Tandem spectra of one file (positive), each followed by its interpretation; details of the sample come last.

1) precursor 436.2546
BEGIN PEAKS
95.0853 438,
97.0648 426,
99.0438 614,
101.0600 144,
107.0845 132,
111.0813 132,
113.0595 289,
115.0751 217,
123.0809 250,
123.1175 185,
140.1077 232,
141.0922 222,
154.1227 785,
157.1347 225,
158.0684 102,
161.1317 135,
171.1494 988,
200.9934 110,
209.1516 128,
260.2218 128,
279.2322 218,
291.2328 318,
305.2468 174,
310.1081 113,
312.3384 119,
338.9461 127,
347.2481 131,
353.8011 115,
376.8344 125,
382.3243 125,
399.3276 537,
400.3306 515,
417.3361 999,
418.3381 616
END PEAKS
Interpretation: Losses from the precursor: C6H8O6 to 260.2218. Small ions: 171.1494 C9H19N2O+, 161.1317 C12H17+, 154.1227 C9H16NO+, 140.1077 C8H14NO+, 123.1175 C9H15+, 123.0809 C8H11O+, 101.0600 C5H9O2+, 97.0648 C6H9O+, 95.0853 C7H11+. Formula: undetermined. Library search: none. tR 8.6 min.

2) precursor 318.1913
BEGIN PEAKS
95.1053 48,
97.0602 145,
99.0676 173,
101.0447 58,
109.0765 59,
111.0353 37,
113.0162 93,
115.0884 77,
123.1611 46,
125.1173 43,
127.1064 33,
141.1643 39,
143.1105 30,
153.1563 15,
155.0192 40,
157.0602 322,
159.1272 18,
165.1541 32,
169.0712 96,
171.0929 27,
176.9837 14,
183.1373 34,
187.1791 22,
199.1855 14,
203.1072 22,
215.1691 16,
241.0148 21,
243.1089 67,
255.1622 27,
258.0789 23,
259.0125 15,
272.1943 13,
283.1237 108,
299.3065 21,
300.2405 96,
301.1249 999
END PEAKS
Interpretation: Ion formula C15H28NO6+; adduct and structure open. A better scan would help confirm this. Much of the strong signal is not assigned to this ion. tR 8.6 min.

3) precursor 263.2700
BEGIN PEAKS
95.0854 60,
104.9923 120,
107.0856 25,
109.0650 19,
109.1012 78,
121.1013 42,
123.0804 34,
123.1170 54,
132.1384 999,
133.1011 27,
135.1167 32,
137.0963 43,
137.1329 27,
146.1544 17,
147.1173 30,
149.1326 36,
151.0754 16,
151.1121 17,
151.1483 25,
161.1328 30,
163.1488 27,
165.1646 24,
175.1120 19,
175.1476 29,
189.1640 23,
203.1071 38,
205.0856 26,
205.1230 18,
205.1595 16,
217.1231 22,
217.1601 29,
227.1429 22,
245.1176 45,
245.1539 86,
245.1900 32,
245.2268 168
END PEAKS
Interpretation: Tentative composition C14H35N2O2+. (p = 0.74). tR 8.6 min.
Assigned peaks: 95.0854 C7H11+; 109.1012 C8H13+; 121.1013 C9H13+; 123.1170 C9H15+; 132.1384 C7H18NO+

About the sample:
Organism: Homo sapiens
Instrument: LTQ Velos ETD
Run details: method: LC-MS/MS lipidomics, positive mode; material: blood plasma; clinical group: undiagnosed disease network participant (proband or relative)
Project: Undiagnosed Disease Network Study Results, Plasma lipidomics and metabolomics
